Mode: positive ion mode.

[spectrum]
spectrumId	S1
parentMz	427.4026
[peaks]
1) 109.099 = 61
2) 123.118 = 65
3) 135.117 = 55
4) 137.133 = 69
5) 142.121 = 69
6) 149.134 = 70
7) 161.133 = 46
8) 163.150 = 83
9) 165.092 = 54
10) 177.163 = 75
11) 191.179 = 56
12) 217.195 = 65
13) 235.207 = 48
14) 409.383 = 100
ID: Low-mass fragments fit 137.133 C10H17+, 123.118 C9H15+. Formula: undetermined. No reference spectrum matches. RT 14.6 min.

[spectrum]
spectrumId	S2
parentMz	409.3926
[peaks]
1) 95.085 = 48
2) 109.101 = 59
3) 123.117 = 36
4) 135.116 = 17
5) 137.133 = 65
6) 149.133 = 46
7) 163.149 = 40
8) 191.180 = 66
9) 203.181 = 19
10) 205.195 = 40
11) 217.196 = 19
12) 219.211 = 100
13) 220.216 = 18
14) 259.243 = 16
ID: Low-mass fragments fit 163.149 C12H19+, 137.133 C10H17+. Formula: undetermined. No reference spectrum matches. RT 14.6 min.

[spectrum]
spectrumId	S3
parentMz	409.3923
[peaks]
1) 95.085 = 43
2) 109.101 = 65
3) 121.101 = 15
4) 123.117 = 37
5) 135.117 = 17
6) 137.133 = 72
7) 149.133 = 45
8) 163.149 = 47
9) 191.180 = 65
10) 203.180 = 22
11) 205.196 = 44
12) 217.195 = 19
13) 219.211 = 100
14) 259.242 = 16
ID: Low-mass fragments fit 163.149 C12H19+, 137.133 C10H17+. Formula: undetermined. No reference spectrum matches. RT 14.7 min.

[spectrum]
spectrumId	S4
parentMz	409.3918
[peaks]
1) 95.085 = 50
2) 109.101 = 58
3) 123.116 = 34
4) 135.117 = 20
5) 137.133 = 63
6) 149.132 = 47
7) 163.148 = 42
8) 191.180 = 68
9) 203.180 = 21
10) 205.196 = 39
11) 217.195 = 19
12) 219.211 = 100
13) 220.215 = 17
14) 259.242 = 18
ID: Low-mass fragments fit 137.133 C10H17+, 135.117 C10H15+. Formula: undetermined. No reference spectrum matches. RT 14.7 min.

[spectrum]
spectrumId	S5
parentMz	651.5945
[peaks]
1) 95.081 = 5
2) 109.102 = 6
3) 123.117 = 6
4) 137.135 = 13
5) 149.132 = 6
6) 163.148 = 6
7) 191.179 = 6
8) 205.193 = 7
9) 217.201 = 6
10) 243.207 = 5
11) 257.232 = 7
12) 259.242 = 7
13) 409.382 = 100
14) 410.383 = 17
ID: Low-mass fragments fit 163.148 C12H19+, 109.102 C8H13+. Formula: undetermined. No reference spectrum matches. RT 14.7 min.

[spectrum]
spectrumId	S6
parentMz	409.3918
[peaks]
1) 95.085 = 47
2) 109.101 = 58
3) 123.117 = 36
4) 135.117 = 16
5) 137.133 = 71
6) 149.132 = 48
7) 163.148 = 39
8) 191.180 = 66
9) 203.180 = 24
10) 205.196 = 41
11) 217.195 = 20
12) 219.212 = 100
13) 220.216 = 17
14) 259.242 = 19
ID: Low-mass fragments fit 135.117 C10H15+. Formula: undetermined. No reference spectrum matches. RT 14.7 min.

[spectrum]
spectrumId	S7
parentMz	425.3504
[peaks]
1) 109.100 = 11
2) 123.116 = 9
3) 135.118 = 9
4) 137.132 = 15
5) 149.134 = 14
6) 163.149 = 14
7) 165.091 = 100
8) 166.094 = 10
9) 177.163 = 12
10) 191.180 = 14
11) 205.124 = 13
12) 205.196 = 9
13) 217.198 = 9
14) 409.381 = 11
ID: Low-mass fragments fit 163.149 C12H19+, 135.118 C10H15+. Formula: undetermined. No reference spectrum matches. RT 14.7 min.

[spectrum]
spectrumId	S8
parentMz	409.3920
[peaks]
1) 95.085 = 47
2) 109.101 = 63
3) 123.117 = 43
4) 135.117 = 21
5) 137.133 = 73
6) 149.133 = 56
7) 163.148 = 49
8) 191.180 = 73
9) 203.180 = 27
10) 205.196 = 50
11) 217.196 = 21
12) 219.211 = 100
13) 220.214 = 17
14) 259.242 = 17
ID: Low-mass fragments fit 163.148 C12H19+, 137.133 C10H17+, 135.117 C10H15+. Formula: undetermined. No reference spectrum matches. RT 14.7 min.

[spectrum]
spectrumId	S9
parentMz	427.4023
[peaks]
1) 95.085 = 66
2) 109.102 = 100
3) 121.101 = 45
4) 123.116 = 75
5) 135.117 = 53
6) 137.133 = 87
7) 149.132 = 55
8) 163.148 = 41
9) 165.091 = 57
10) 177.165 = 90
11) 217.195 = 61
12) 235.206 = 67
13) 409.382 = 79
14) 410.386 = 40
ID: Low-mass fragments fit 163.148 C12H19+, 137.133 C10H17+, 109.102 C8H13+. Tentative formulas, best first: C29H51N2+ (score 0.09, explains 75%). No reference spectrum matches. RT 14.7 min.

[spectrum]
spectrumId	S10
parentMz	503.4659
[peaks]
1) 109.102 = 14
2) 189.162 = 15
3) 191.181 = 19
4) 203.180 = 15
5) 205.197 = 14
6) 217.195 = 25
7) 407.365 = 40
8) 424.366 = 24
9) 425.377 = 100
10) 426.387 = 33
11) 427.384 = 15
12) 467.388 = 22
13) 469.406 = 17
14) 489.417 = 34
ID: Low-mass fragments fit 109.102 C8H13+. Formula: undetermined. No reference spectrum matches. RT 14.7 min.

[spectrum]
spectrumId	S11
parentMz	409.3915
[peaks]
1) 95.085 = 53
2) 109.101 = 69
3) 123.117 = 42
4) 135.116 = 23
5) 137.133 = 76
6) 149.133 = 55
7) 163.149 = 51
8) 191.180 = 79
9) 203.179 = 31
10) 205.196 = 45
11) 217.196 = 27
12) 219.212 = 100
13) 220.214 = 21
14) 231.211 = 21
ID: Low-mass fragments fit 163.149 C12H19+, 137.133 C10H17+, 123.117 C9H15+. Formula: undetermined. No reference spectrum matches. RT 14.8 min.

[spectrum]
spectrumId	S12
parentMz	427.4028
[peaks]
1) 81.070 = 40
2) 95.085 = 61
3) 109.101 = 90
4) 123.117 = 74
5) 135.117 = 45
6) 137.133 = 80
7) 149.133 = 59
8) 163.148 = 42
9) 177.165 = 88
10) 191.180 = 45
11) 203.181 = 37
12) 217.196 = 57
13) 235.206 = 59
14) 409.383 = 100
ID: Formula: undetermined. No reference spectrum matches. RT 14.8 min.

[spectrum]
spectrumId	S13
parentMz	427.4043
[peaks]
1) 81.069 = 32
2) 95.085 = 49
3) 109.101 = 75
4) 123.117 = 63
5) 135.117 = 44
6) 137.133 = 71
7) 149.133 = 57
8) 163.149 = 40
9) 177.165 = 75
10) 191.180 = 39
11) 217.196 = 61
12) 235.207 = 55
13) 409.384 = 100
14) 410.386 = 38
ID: Low-mass fragments fit 163.149 C12H19+, 137.133 C10H17+, 135.117 C10H15+. Formula: undetermined. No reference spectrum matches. RT 14.8 min.

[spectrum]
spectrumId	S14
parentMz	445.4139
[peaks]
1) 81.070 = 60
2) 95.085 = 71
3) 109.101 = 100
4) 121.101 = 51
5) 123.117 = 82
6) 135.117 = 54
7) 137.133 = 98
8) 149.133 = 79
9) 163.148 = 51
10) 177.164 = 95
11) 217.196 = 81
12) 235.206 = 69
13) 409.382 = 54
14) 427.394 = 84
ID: Low-mass fragments fit 137.133 C10H17+, 121.101 C9H13+. Tentative formulas, best first: C29H53N2O+ (score 0.38, explains 89%). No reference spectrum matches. RT 14.8 min.

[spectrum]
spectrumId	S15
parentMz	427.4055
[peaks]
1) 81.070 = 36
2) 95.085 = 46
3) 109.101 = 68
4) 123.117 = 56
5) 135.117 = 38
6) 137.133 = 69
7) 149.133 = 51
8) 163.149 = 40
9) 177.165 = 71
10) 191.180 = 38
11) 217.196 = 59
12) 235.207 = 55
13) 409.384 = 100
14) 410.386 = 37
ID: Low-mass fragments fit 163.149 C12H19+, 137.133 C10H17+. Formula: undetermined. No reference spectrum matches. RT 14.8 min.

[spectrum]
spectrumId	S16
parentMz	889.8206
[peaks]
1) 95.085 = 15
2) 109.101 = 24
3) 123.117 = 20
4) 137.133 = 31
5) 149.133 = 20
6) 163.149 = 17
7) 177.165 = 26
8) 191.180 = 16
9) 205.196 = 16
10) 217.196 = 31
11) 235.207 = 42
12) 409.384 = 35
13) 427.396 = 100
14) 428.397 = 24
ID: Low-mass fragments fit 163.149 C12H19+, 137.133 C10H17+, 123.117 C9H15+. Formula: undetermined. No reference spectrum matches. RT 14.8 min.

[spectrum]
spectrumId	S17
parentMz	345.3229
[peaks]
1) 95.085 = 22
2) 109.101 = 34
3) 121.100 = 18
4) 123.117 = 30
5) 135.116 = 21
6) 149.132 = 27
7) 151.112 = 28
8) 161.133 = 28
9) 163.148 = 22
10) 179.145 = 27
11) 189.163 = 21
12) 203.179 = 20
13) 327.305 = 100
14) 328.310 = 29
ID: Formula: undetermined. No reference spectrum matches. RT 14.8 min.

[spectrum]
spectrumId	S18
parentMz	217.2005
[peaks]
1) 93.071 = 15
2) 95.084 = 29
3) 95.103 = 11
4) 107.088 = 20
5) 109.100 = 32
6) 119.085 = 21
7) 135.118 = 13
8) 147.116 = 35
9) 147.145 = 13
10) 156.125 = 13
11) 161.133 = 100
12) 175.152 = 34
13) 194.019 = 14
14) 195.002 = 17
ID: Losses from the precursor: C3H6 to 175.152. Formula: undetermined. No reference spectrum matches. RT 14.9 min.

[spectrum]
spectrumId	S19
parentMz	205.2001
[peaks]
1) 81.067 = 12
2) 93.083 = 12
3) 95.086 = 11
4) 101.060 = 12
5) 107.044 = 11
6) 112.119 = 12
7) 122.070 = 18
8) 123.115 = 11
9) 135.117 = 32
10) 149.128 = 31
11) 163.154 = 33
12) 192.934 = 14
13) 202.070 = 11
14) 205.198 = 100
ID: Losses from the precursor: C3H6 to 163.154. Low-mass fragments fit 163.154 C6H19N4O+. Formula: undetermined. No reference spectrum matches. RT 14.9 min.

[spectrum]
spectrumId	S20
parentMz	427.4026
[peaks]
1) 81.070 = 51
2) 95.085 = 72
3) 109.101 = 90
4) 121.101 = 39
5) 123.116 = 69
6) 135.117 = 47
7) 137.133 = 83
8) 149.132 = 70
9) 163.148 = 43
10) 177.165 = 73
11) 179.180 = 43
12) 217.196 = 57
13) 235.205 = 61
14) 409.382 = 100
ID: Low-mass fragments fit 137.133 C10H17+. Formula: undetermined. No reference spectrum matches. RT 14.9 min.

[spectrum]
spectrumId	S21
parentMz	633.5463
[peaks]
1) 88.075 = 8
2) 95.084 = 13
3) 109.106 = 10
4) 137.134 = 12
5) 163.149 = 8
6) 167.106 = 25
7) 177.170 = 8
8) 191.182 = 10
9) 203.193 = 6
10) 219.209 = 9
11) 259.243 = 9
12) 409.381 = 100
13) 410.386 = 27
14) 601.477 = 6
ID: Low-mass fragments fit 163.149 C12H19+, 88.075 C4H10NO+. Formula: undetermined. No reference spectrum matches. RT 14.9 min.

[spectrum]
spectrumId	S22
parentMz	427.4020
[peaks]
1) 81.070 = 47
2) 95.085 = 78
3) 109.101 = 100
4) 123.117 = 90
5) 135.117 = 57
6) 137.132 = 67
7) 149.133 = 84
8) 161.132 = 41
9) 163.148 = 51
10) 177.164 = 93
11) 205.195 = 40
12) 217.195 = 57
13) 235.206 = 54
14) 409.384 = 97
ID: Low-mass fragments fit 135.117 C10H15+. Formula: undetermined. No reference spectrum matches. RT 14.9 min.

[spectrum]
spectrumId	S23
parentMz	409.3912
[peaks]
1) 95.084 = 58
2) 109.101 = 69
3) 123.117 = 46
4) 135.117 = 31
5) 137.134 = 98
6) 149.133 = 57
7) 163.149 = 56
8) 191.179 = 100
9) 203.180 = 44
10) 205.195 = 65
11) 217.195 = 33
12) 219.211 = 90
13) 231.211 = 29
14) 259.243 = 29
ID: Low-mass fragments fit 163.149 C12H19+, 137.134 C10H17+, 135.117 C10H15+. Formula: undetermined. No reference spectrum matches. RT 14.9 min.

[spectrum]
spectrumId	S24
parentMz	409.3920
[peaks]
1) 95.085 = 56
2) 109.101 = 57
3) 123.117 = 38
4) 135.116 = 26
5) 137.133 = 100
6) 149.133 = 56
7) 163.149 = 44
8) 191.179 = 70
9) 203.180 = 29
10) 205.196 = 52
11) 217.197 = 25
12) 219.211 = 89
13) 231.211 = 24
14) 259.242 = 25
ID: Low-mass fragments fit 163.149 C12H19+, 137.133 C10H17+. Formula: undetermined. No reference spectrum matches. RT 14.9 min.

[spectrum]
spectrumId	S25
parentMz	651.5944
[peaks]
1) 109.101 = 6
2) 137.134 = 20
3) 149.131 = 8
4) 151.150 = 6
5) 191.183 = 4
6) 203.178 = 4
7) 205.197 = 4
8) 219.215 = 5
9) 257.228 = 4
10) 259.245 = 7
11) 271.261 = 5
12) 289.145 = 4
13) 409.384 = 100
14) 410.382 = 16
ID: Low-mass fragments fit 151.150 C11H19+, 137.134 C10H17+. Formula: undetermined. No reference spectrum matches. RT 15.0 min.

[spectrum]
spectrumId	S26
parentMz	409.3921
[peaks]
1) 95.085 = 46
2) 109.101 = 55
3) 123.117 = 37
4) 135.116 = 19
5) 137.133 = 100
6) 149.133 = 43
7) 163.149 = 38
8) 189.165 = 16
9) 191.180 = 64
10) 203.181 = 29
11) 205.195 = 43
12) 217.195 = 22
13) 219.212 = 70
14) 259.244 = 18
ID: Low-mass fragments fit 163.149 C12H19+, 137.133 C10H17+. Formula: undetermined. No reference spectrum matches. RT 15.0 min.

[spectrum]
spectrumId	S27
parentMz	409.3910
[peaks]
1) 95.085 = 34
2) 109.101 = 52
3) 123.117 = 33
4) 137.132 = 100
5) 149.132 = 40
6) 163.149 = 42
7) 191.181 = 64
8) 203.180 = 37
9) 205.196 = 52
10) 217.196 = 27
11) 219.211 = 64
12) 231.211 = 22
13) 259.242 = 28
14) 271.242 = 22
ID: The ion at 205.196 would be the monomer if this is a proton-bound dimer. Low-mass fragments fit 163.149 C12H19+. Formula: undetermined. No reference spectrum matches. RT 15.0 min.

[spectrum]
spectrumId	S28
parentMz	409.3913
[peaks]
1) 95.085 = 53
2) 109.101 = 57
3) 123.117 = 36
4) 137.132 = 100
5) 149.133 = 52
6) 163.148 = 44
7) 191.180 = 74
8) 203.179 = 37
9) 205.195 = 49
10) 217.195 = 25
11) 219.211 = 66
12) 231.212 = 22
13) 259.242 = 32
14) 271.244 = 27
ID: Low-mass fragments fit 123.117 C9H15+. Formula: undetermined. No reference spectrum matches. RT 15.0 min.

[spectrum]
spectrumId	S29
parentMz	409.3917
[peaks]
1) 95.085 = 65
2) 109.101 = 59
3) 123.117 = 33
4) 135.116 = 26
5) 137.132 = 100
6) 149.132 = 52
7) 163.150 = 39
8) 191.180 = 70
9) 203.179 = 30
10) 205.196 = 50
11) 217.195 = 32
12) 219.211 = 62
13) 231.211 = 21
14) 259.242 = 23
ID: Low-mass fragments fit 163.150 C12H19+. Formula: undetermined. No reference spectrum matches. RT 15.0 min.

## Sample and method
Source: Euphorbia horrida
MS platform: Maxis II q-TOF
Preparation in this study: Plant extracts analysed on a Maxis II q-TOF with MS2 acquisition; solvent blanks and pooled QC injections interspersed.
Study: Various plant parts
